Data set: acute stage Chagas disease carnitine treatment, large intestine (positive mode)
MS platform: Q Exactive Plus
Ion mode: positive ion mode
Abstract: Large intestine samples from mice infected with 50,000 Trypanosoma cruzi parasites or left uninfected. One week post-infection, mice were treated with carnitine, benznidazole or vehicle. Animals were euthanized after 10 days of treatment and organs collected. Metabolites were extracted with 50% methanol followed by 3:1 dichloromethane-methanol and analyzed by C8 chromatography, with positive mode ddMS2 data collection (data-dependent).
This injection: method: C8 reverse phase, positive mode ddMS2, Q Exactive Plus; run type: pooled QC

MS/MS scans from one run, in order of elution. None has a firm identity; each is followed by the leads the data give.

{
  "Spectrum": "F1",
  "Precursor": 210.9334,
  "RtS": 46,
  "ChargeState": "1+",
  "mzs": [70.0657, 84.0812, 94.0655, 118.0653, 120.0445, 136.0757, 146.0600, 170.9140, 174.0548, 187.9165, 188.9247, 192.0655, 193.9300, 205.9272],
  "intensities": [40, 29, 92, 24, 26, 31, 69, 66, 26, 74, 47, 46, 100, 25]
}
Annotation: No confident formula. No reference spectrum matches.

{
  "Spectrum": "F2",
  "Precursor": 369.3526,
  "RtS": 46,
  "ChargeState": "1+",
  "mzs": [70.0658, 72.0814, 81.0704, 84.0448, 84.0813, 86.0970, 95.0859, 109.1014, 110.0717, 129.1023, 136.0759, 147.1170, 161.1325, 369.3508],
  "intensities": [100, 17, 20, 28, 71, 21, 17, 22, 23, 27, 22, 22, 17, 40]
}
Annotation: Low-mass fragments fit 161.1325 C12H17+, 147.1170 C11H15+, 109.1014 C8H13+, 95.0859 C7H11+, 86.0970 C5H12N+, 84.0813 C5H10N+, 84.0448 C4H6NO+, 81.0704 C6H9+, 72.0814 C4H10N+, 70.0658 C4H8N+. Commonly read as 86.0970 (leucine or isoleucine immonium), 84.0813 (lysine or pipecolate immonium), 84.0448 (glutamate or glutamine fragment), though other structures fit. No confident formula. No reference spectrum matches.

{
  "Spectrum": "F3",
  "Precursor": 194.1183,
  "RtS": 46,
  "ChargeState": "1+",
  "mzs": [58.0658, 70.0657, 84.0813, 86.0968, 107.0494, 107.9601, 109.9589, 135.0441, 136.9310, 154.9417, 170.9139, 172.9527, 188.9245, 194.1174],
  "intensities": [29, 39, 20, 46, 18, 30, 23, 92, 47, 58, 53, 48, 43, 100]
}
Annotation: Ion C11H16NO2+, likely [M+H]+ of C11H15NO2; structure open.

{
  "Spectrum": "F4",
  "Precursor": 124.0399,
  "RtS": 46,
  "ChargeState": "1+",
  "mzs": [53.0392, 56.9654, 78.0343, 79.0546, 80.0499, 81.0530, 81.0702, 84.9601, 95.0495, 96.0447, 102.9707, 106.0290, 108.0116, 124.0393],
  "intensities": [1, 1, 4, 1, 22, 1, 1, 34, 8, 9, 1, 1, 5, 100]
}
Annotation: The ion is C6H6NO2+.

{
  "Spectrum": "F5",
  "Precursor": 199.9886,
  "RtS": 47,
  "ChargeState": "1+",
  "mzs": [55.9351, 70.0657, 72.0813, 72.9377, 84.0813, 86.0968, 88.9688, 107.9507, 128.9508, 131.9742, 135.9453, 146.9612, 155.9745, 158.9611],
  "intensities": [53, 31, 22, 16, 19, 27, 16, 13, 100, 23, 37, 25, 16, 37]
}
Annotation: Likely inorganic or metal-containing ion. Estimated probability 0.80.

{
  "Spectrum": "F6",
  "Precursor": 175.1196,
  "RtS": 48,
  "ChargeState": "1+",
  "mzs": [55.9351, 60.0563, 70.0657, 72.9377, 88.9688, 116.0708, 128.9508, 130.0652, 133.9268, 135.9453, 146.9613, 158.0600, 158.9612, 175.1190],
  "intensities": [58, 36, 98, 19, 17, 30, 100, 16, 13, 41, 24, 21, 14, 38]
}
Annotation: The ion is C6H15N4O2+. May be an in-source fragment. Much of the strong signal is not assigned to this ion.

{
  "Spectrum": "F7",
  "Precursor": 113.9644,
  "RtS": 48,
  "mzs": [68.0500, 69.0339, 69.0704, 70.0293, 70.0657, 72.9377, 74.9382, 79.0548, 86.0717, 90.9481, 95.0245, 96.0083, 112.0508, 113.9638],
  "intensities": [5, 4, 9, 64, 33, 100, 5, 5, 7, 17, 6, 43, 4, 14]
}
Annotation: No confident formula. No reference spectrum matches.

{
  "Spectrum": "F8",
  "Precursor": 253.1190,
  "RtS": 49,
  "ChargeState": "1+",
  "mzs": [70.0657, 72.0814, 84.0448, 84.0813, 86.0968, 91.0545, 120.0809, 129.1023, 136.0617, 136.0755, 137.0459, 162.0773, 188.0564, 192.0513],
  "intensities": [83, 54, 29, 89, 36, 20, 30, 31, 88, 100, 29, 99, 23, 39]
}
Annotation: Tentatively Ser-phe, NC(CO)C(=O)NC(Cc1ccccc1)C(=O)O or a related isomer (C12H16N2O4, [M+H]+). Likely class: Carboxylic acids and derivatives. Estimated probability 0.54.
Ranked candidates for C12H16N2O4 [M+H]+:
Ser-phe, NC(CO)C(=O)NC(Cc1ccccc1)C(=O)O, p=0.54
none of these, p=0.46
Fragment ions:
m/z 162.0773 C6H12NO4+
m/z 136.0755 C8H10NO+
m/z 136.0617 C4H10NO4+
m/z 129.1023 C6H13N2O+
m/z 120.0809 C8H10N+
m/z 91.0545 C7H7+
m/z 86.0968 C5H12N+
m/z 84.0813 C5H10N+
m/z 84.0448 C4H6NO+
m/z 72.0814 C4H10N+
m/z 70.0657 C4H8N+
